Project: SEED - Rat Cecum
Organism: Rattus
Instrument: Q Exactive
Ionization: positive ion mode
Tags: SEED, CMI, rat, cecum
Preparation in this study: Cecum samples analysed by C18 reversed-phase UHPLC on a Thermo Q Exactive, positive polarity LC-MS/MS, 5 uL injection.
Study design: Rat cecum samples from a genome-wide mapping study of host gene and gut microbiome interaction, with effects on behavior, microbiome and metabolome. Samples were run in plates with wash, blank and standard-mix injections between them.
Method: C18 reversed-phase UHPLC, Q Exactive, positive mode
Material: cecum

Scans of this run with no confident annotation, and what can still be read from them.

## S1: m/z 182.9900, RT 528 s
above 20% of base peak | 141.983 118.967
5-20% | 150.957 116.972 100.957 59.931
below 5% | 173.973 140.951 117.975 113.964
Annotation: Likely inorganic or metal-containing ion. Confidence 0.80.

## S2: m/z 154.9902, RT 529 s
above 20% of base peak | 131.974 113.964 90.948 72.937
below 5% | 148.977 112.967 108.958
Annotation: Likely inorganic or metal-containing ion. Confidence 0.80.

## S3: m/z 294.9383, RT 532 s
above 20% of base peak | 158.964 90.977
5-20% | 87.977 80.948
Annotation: Likely inorganic or metal-containing ion. Confidence 0.80.

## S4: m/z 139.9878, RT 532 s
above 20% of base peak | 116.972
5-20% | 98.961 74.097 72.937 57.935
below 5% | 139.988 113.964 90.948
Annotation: Likely inorganic or metal-containing ion. Confidence 0.80.

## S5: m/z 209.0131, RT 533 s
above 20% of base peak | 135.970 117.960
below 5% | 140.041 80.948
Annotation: Likely inorganic or metal-containing ion. A better scan would help confirm this. Confidence 0.78.

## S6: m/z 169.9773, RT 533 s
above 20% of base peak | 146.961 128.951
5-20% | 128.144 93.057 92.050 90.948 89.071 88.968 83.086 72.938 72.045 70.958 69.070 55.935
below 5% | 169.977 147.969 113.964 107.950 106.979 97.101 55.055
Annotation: Likely inorganic or metal-containing ion. Confidence 0.80.

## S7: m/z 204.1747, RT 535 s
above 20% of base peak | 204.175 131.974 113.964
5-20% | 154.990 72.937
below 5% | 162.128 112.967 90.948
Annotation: Best ion formula, uncertain: C14H22N+. May be an in-source fragment. Much of the strong signal is not assigned to this ion.

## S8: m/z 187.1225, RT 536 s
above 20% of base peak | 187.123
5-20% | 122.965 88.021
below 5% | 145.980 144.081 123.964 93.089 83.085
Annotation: Best ion formula, uncertain: C12H15N2+. Another ion of the same compound would help confirm this.

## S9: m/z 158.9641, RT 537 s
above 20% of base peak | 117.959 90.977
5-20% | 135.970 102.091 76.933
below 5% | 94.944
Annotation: Likely inorganic or metal-containing ion. Confidence 0.80.

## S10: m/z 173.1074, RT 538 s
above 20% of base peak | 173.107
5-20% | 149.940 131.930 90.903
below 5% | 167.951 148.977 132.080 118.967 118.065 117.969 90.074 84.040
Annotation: Likely inorganic or metal-containing ion. Confidence 0.80.

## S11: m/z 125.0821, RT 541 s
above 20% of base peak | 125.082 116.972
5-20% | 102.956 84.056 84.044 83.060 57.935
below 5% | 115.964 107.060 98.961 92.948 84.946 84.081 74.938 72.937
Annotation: Small ions: 84.056 C3H6N3+, 84.044 C4H6NO+, 83.060 C4H7N2+. Possible markers: 84.044 (glutamate or glutamine fragment).

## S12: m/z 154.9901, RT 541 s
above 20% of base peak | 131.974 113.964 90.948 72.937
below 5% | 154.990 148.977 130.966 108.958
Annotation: Likely inorganic or metal-containing ion. Confidence 0.80.

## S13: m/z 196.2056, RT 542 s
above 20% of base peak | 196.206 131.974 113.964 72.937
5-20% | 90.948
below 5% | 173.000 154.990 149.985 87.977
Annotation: Likely inorganic or metal-containing ion. Confidence 0.80.

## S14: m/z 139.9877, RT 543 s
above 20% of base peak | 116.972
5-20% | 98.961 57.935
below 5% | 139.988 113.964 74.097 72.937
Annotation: Likely inorganic or metal-containing ion. A better scan would help confirm this. Confidence 0.78.

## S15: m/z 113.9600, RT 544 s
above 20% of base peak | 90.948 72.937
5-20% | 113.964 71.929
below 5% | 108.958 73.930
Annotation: Likely inorganic or metal-containing ion. Confidence 0.80.
